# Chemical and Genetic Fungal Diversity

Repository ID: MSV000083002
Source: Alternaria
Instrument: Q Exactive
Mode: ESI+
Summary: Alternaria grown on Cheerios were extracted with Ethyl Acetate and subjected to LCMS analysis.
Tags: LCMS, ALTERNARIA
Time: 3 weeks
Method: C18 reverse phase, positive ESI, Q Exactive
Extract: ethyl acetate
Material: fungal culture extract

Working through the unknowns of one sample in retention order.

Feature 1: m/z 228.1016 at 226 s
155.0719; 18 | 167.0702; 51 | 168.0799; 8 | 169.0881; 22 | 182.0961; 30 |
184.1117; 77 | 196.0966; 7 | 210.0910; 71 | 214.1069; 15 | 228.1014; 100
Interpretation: C14H14NO2+; most likely C14H13NO2 as [M+H]+. No structure assigned. (p = 0.85).
Fragment ions: 155.0719: C11H9N+•; 168.0799: C12H10N+; 169.0881: C12H11N+•; 182.0961: C13H12N+; 184.1117: C13H14N+; 210.0910: C14H12NO+; 228.1014: precursor

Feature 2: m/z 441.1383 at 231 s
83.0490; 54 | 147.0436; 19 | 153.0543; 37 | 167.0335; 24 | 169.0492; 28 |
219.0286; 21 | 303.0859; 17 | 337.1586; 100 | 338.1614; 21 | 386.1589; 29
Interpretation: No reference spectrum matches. Candidate ion formulas, none certain: C17H27N2NaO8P+ (score 0.51, explains 91%). Top candidate: [M+Na]+ of C17H27N2O8P. Assuming C17H27N2NaO8P+: peaks explained: 147.0436 C9H7O2+, 83.0490 C5H7O+.

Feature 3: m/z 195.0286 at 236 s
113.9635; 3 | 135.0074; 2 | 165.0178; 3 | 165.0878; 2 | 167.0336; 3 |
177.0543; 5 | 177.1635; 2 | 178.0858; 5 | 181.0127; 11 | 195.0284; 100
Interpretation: Tentative composition C9H7O5+.

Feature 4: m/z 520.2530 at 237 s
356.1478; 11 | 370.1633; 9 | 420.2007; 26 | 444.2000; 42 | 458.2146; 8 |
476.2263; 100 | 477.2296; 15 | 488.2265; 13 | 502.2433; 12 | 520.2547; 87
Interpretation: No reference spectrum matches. No formula scored well. Mass differences fit H2O to 502.2433, CH4O to 488.2265.

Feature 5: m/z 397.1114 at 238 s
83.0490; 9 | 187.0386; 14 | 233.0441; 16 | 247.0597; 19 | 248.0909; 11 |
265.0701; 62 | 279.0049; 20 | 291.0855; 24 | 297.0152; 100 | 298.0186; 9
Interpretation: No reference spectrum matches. No formula scored well. Mass differences fit C5H8O4 to 265.0701. By mass alone: 83.0490 C5H7O+.

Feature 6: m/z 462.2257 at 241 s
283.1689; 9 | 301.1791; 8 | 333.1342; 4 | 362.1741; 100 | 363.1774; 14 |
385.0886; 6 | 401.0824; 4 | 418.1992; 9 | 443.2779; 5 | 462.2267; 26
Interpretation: Tentative composition C28H32NO5+. (p = 0.58).
Fragment ions: 283.1689: C19H23O2+; 301.1791: C19H25O3+; 362.1741: C23H24NO3+; 418.1992: C26H28NO4+; 462.2267: precursor

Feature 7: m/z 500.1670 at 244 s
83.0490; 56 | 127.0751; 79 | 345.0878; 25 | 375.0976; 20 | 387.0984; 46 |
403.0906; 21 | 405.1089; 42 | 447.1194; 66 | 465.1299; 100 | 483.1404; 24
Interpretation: Tentative composition C23H31ClNO9+. (p = 0.60).
Fragment ions: 83.0490: C5H7O+; 127.0751: C7H11O2+; 375.0976: C20H20ClO5+; 387.0984: C21H20ClO5+; 405.1089: C21H22ClO6+; 447.1194: C23H24ClO7+; 465.1299: C23H26ClO8+; 483.1404: C23H28ClO9+

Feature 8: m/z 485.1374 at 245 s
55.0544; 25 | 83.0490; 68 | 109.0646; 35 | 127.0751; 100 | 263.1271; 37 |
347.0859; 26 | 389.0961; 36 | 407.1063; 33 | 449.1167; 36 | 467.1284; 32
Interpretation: Tentative composition C24H23ClFN4O4+. (p = 0.60).
Fragment ions: 55.0544: C4H7+; 83.0490: C5H7O+; 109.0646: C7H9O+; 127.0751: C7H11O2+; 407.1063: C22H17ClFN4O+; 449.1167: C24H19ClFN4O2+; 467.1284: C24H21ClFN4O3+

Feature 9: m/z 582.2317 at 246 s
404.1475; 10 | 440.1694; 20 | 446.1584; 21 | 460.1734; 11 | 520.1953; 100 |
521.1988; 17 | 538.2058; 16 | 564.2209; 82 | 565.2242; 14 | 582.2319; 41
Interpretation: Tentative composition C31H36NO10+. (p = 0.65).
Fragment ions: 404.1475: C24H22NO5+; 440.1694: C24H26NO7+; 446.1584: C26H24NO6+; 460.1734: C27H26NO6+; 520.1953: C29H30NO8+; 538.2058: C29H32NO9+; 564.2209: C31H34NO9+; 582.2319: precursor

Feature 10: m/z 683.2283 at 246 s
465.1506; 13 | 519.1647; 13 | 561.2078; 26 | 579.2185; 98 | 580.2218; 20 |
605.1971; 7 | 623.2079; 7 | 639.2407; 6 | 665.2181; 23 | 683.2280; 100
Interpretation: C33H40NaO14+; most likely C33H40O14 as [M+Na]+. No structure assigned. (p = 0.86).
Fragment ions: 465.1506: C24H26NaO8+; 561.2078: C30H34NaO9+; 579.2185: C30H36NaO10+; 605.1971: C31H34NaO11+; 623.2079: C31H36NaO12+; 639.2407: C32H40NaO12+; 665.2181: C33H38NaO13+; 683.2280: precursor

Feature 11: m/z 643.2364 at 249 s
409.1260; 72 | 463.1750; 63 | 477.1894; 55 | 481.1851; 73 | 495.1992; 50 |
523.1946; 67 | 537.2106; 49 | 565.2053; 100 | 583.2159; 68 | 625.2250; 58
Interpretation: C33H39O13+; most likely C33H38O13 as [M+H]+. No structure assigned. (p = 0.85).
Fragment ions: 409.1260: C23H21O7+; 463.1750: C27H27O7+; 477.1894: C28H29O7+; 481.1851: C27H29O8+; 495.1992: C28H31O8+; 523.1946: C29H31O9+; 537.2106: C30H33O9+; 565.2053: C31H33O10+; 583.2159: C31H35O11+; 625.2250: C33H37O12+

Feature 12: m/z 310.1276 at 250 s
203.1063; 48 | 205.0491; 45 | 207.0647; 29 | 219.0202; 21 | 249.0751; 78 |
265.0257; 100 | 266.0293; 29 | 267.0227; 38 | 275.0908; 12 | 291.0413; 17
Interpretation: Tentative composition C15H20NO6+. (p = 0.69).
Fragment ions: 203.1063: C13H15O2+; 205.0491: C11H9O4+; 207.0647: C11H11O4+; 249.0751: C13H13O5+; 275.0908: C15H15O5+

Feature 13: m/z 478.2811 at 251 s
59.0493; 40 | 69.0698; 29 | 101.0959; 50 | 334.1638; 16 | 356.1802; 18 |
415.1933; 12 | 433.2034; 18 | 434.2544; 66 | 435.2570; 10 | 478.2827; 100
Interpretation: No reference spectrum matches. No formula scored well. By mass alone: 101.0959 C6H13O+, 69.0698 C5H9+, 59.0493 C3H7O+.

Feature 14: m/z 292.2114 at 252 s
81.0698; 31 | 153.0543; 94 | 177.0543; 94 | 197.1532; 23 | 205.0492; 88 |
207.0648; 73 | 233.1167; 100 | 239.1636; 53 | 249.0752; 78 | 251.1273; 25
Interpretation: Tentative composition C14H30NO5+. Another ion of the same compound would help confirm this. Much of the strong signal is not assigned to this ion.

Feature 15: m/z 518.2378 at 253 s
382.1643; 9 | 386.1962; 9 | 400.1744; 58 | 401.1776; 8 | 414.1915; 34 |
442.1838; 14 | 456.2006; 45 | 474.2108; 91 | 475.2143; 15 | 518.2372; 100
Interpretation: Tentative composition C27H36NO9+. (p = 0.62).
Possible structures for C27H35NO9 [M+H]+ (probability): Antibiotic BU-2313 A, COC(=O)C1C(C)OC2(C)CC(=O)C3OC12OC(C(C)C=C(C)C=CC(O)=C1C(=O)CN(C)C1=O)C3C, p=37%; other, p=63%
Fragment ions: 382.1643: C22H24NO5+; 386.1962: C22H28NO5+; 400.1744: C22H26NO6+; 414.1915: C23H28NO6+; 442.1838: C24H28NO7+; 456.2006: C25H30NO7+; 474.2108: C25H32NO8+; 518.2372: precursor
